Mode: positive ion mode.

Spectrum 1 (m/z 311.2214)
97.062	87
99.078	374
109.100	72 C8H13+
133.098	89
139.112	166 C9H15O+
147.114	77
149.057	144
149.100	72
155.106	256 C9H15O2+
161.093	145
171.097	97
173.117	134 C9H17O3+
177.129	74
193.121	128 C12H17O2+
195.139	221 C12H19O2+
209.119	151
221.150	90
273.185	87
275.197	203
277.216	75
291.195	283
292.194	82
293.210	1000 C18H29O3+
294.213	174
295.193	85
309.173	78
309.210	141
311.220	802 C18H31O4+ precursor
What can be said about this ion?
Likely formula C18H30O4 ([M+H]+, ion C18H31O4+). Confidence 0.71. Eluted at 4.3 min.

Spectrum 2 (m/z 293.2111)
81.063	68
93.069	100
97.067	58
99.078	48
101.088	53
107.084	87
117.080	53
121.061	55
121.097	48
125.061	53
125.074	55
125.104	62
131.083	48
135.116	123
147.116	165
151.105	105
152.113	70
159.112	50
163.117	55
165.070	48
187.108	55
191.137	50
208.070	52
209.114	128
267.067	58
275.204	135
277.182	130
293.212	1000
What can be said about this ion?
Ion formula C18H29O3+; adduct and structure open. Eluted at 4.3 min.

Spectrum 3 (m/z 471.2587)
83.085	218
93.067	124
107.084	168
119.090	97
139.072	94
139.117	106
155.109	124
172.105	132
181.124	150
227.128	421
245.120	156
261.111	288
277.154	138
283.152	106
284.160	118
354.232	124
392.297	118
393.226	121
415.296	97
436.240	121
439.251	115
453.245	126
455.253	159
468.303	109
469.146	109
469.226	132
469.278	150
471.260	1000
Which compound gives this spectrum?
Fragments with one fitting formula: 107.084 C8H11+, 83.085 C6H11+. No confident formula. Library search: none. Eluted at 4.3 min.

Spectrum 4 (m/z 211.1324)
81.032	169
83.047	61
91.053	23 C7H7+
95.049	67 C6H7O+
95.086	34 C7H11+
97.100	21 C7H13+
105.032	123 C7H5O+
105.070	29 C8H9+
107.082	19
111.079	78
119.086	34 C9H11+
121.104	22
123.078	26
125.094	56
133.062	20
133.101	41 C10H13+
138.828	18
147.117	105 C11H15+
149.059	413 C9H9O2+
149.099	23
157.101	52 C12H13+
175.112	79 C12H15O+
188.095	19
193.122	490 C12H17O2+
194.127	59
198.090	19
200.083	35
211.132	1000 C12H19O3+ precursor
Annotation?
Likely formula C12H18O3 ([M+H]+, ion C12H19O3+). Confidence 0.82. Eluted at 4.3 min.

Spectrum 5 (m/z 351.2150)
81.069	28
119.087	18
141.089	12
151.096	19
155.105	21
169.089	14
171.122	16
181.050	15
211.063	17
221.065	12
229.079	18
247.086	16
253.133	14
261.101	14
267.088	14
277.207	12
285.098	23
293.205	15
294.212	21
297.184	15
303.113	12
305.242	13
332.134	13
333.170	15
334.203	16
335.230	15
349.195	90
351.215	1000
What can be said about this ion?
Tentative composition C20H31O5+. This scan alone may not settle the call. Eluted at 4.3 min.

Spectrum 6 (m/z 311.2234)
95.048	91 C6H7O+
95.085	84 C7H11+
99.079	69
107.087	81
109.101	135 C8H13+
119.086	129 C9H11+
121.105	74
125.100	80
135.078	69
157.102	71 C12H13+
163.107	68
173.119	124
181.116	76
189.112	145 C9H17O4+
193.128	112
223.139	117
247.206	95 C17H27O+
249.189	73
275.201	148 C18H27O2+
276.203	83
277.213	160
280.353	71
291.195	74
293.209	1000 C18H29O3+
294.219	153 C18H30O3+•
295.224	133
309.203	80
311.221	457 C18H31O4+ precursor
Which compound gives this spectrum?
Ion formula C18H31O4+; adduct and structure open. This scan alone may not settle the call. Confidence 0.97. Eluted at 4.3 min.

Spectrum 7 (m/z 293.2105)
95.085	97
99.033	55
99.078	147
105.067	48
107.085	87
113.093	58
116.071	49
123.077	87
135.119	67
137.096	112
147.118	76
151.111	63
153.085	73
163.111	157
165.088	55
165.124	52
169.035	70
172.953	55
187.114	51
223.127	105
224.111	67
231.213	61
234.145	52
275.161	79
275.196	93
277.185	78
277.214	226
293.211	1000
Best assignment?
Tentative composition C18H29O3+. Eluted at 4.3 min.

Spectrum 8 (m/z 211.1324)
79.053	47
81.032	141
83.083	40
95.051	47
95.084	36
105.035	97
111.042	17
111.077	33
115.076	17
121.099	42
125.099	23
129.070	33 C10H9+
133.064	21
133.103	18
135.092	17
145.092	16
147.118	21
149.059	319 C9H9O2+
149.098	21
150.058	31
157.101	50 C12H13+
158.097	17
163.068	17
175.110	100
192.083	23
193.122	577 C12H17O2+
194.130	66 C12H18O2+•
211.132	1000 C12H19O3+ precursor
Best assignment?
Ion formula C12H19O3+; adduct and structure open. This scan alone may not settle the call. Confidence 0.98. Eluted at 4.3 min.

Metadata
Acquired on: maXis
Study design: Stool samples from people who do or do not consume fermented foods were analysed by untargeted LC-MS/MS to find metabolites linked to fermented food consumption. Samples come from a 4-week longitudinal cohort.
Run type: blank
Study: Danone fermentation study
